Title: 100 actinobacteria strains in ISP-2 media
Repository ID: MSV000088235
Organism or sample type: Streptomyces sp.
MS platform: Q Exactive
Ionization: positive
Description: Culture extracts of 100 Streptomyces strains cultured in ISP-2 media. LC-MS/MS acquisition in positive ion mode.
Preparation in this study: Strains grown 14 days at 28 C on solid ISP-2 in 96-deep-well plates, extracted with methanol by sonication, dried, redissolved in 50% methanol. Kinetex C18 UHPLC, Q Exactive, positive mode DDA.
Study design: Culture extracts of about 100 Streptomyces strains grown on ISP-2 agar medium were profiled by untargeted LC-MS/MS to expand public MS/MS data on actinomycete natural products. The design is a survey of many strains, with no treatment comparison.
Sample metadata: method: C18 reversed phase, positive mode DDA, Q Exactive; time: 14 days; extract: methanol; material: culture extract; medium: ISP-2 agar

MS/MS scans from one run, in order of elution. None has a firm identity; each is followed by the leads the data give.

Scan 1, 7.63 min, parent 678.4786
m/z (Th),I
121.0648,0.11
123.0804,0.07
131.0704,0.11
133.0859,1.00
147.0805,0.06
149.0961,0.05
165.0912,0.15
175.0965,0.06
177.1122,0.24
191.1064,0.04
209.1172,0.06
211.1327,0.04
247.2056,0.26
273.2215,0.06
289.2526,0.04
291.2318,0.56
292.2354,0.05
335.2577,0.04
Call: [M+NH4]+ of C35H64O11; a weak lead is CCCCCCCCCc1ccc(OCCOCCOCCOCCOCCOCCOCCOCCOCCOCCO)cc1 or something close to it.
Ranked candidates for C35H64O11 [M+NH4]+: CCCCCCCCCc1ccc(OCCOCCOCCOCCOCCOCCOCCOCCOCCOCCO)cc1: 0.34 | CC(C)CC(C)CC(C)c1ccc(OCCOCCOCCOCCOCCOCCOCCOCCOCCOCCO)cc1: 0.06 | CCC(C)CCC(CC)c1ccc(OCCOCCOCCOCCOCCOCCOCCOCCOCCOCCO)cc1: 0.06 | CCCCCCC(C)(C)c1ccc(OCCOCCOCCOCCOCCOCCOCCOCCOCCOCCO)cc1: 0.04 | CC(C)CCCCCCc1ccc(OCCOCCOCCOCCOCCOCCOCCOCCOCCOCCO)cc1: 0.03 | something else: 0.47

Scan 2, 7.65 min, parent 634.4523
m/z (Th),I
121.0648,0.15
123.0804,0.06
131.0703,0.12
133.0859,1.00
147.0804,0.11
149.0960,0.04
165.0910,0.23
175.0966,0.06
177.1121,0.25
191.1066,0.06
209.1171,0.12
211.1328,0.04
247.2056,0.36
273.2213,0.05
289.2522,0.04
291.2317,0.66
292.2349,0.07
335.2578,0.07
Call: Tentatively Nonoxynol-9, CCCCCCCCCc1ccc(OCCOCCOCCOCCOCCOCCOCCOCCOCCO)cc1 (C33H60O10, [M+NH4]+). Class: Phenol ethers.
Ranked candidates for C33H60O10 [M+NH4]+: Nonoxynol-9, CCCCCCCCCc1ccc(OCCOCCOCCOCCOCCOCCOCCOCCOCCO)cc1: 0.52 | CCC(C)CCC(CC)c1ccc(OCCOCCOCCOCCOCCOCCOCCOCCOCCO)cc1: 0.07 | CCC(C)CC(C)(CC)c1ccc(OCCOCCOCCOCCOCCOCCOCCOCCOCCO)cc1: 0.06 | CCCCCCC(C)(C)c1ccc(OCCOCCOCCOCCOCCOCCOCCOCCOCCO)cc1: 0.05 | something else: 0.30

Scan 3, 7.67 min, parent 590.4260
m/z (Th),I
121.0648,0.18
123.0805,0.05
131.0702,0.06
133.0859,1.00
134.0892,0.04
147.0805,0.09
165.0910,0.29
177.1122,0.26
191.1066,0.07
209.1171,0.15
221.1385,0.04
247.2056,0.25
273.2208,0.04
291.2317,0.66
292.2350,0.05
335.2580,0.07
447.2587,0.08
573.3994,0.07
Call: [M+NH4]+ of C31H56O9; a weak lead is CCCCCCCCCc1ccc(OCCOCCOCCOCCOCCOCCOCCOCCO)cc1 or something close to it.
Ranked candidates for C31H56O9 [M+NH4]+: CCCCCCCCCc1ccc(OCCOCCOCCOCCOCCOCCOCCOCCO)cc1: 0.32 | CCCCCCC(C)(C)c1ccc(OCCOCCOCCOCCOCCOCCOCCOCCO)cc1: 0.06 | CCC(C)CCC(CC)c1ccc(OCCOCCOCCOCCOCCOCCOCCOCCO)cc1: 0.04 | CCCCC(CCCC)c1ccc(OCCOCCOCCOCCOCCOCCOCCOCCO)cc1: 0.04 | CCCCCC(C)(CC)c1ccc(OCCOCCOCCOCCOCCOCCOCCOCCO)cc1: 0.03 | something else: 0.51

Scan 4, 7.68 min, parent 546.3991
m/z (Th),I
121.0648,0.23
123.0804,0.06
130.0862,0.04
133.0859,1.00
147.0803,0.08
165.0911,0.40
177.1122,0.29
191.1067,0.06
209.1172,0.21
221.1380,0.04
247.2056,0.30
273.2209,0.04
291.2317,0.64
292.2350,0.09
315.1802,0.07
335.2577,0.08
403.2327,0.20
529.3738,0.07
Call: [M+NH4]+ of C29H52O8; a weak lead is CCCCCCCCCc1ccc(OCCOCCOCCOCCOCCOCCOCCO)cc1 or something close to it.
Ranked candidates for C29H52O8 [M+NH4]+: CCCCCCCCCc1ccc(OCCOCCOCCOCCOCCOCCOCCO)cc1: 0.21 | CCCCCCC(C)(C)c1ccc(OCCOCCOCCOCCOCCOCCOCCO)cc1: 0.17 | something else: 0.62

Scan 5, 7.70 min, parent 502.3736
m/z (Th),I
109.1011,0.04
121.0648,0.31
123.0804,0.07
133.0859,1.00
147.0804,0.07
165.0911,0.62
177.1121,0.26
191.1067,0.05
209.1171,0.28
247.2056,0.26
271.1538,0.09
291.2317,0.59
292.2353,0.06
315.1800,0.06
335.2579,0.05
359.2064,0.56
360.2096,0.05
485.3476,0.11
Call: Mass differences fit NH3 to 485.3476. [M+NH4]+ of C27H48O7; a weak lead is CCCCCCCCCc1ccc(OCCOCCOCCOCCOCCOCCO)cc1 or something close to it. Class: Benzene and substituted derivatives.
Ranked candidates for C27H48O7 [M+NH4]+: CCCCCCCCCc1ccc(OCCOCCOCCOCCOCCOCCO)cc1: 0.37 | CCCCCCC(C)(C)c1ccc(OCCOCCOCCOCCOCCOCCO)cc1: 0.29 | CCC(C)CCC(CC)c1ccc(OCCOCCOCCOCCOCCOCCO)cc1: 0.04 | something else: 0.30

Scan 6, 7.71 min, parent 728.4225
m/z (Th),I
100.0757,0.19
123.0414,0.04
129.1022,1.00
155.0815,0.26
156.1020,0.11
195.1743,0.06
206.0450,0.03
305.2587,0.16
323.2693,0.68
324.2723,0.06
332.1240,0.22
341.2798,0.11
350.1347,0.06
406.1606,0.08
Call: C38H58N5O9+; most likely C38H57N5O9 as [M+H]+. No structure assigned.

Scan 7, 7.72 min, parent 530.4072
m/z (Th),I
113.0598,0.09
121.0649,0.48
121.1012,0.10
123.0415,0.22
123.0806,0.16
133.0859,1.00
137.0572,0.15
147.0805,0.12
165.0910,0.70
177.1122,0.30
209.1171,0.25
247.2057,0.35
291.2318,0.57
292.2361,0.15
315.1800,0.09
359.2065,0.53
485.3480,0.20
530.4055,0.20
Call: Mass differences fit C2H7N to 485.3480. Fragments with one fitting formula: 121.1012 C9H13+, 121.0649 C8H9O+, 113.0598 C6H9O2+. Formula candidates: C29H56NO7+ 0.11.

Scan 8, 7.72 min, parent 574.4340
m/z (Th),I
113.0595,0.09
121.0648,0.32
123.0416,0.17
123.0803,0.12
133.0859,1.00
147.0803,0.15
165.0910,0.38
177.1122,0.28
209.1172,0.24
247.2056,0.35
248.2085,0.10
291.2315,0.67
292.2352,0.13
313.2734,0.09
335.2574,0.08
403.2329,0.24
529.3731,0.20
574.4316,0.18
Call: Tentative composition C31H60NO8+. This spectrum alone may not be enough to confirm it.

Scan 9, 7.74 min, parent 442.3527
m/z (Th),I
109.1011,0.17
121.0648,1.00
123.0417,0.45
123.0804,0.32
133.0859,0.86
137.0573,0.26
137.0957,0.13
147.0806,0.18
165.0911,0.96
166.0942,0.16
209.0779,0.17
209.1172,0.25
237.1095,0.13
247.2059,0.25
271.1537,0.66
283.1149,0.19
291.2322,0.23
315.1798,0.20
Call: C25H48NO5+; most likely C25H44O5 as [M+NH4]+. No structure assigned.

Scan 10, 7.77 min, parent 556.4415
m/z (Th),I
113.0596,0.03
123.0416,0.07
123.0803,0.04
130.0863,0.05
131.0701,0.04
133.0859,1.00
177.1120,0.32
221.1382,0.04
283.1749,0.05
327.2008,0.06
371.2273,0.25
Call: [M+NH4]+ of C28H58O9; a weak lead is Octaethylene glycol monododecyl ether, CCCCCCCCCCCCOCCOCCOCCOCCOCCOCCOCCOCCO or something close to it.
Ranked candidates for C28H58O9 [M+NH4]+: Octaethylene glycol monododecyl ether, CCCCCCCCCCCCOCCOCCOCCOCCOCCOCCOCCOCCO: 0.66 | something else: 0.34

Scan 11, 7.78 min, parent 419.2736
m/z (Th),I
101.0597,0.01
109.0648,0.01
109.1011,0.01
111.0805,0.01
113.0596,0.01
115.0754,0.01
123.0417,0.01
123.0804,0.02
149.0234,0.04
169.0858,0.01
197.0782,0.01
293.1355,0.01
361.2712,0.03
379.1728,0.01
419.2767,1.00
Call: Fragments with one fitting formula: 109.1011 C8H13+, 109.0648 C7H9O+.

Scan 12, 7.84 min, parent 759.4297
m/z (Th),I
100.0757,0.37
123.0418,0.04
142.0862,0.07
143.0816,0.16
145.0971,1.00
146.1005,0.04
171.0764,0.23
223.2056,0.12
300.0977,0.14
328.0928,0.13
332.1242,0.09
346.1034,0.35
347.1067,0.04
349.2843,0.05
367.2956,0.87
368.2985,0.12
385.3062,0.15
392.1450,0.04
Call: Fragments with one fitting formula: 171.0764 C7H11N2O3+, 145.0971 C6H13N2O2+, 143.0816 C6H11N2O2+.

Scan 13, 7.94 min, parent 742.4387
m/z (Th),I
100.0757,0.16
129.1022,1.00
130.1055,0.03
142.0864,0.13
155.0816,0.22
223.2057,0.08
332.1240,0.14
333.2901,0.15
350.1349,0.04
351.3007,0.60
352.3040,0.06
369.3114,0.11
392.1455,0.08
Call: Fragment formulas: 351.3007 C21H39N2O2+, 129.1022 C6H13N2O+. [M+H]+ of C39H59N5O9; probably Nocardimicin C, CCCCCCCCCCCC(OC(=O)C(CCCCN(O)C(C)=O)NC(=O)c1coc(-c2ccccc2O)n1)C(C)C(=O)NC1CCCCNC1=O or a near isomer. Class: Carboxylic acids and derivatives.
Ranked candidates for C39H59N5O9 [M+H]+: Nocardimicin C, CCCCCCCCCCCC(OC(=O)C(CCCCN(O)C(C)=O)NC(=O)c1coc(-c2ccccc2O)n1)C(C)C(=O)NC1CCCCNC1=O: 0.70 | something else: 0.30

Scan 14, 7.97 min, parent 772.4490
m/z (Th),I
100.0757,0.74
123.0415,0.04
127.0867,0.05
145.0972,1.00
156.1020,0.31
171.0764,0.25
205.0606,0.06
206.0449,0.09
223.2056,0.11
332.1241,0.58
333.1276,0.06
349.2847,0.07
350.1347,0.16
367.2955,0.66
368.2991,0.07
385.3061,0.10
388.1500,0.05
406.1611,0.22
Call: [M+H]+ of C40H61N5O10; a weak lead is CCCCCCCCCCCC(OC(=O)C(CCCCN(O)C(=O)CC)NC(=O)c1coc(-c2ccccc2O)n1)C(C)C(=O)NC1CCCCN(O)C1=O or something close to it.
Ranked candidates for C40H61N5O10 [M+H]+: CCCCCCCCCCCC(OC(=O)C(CCCCN(O)C(=O)CC)NC(=O)c1coc(-c2ccccc2O)n1)C(C)C(=O)NC1CCCCN(O)C1=O: 0.26 | something else: 0.74

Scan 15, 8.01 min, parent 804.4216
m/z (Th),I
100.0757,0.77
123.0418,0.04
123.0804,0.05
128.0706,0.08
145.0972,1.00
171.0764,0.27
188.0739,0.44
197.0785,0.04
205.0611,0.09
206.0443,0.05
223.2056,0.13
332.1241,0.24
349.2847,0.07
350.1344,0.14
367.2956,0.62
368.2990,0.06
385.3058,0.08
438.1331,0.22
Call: Fragments with one fitting formula: 171.0764 C7H11N2O3+, 145.0972 C6H13N2O2+, 128.0706 C6H10NO2+.
